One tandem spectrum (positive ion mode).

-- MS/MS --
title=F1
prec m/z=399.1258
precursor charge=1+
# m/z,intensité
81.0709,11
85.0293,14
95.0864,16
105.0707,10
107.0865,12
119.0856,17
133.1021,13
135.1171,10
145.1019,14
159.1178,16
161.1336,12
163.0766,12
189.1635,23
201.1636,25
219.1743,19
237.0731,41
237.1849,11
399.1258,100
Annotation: Neutral losses: C6H10O5 to 237.0731. Likely formula C16H24O10 ([M+Na]+, ion C16H24NaO10+). A better scan would help confirm this. Confidence 0.89. Retention 2.9 min.

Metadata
Organism: Stachytarpheta cayennensis
Mass spectrometer: Q Exactive
Preparation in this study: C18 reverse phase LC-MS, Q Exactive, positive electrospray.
Sample metadata: extract: methanol-water (4:1); latitude and longitude as deposited: 21.63 N, 158.04 W; material: plant; method: C18 reverse phase, positive mode, Q Exactive
Study: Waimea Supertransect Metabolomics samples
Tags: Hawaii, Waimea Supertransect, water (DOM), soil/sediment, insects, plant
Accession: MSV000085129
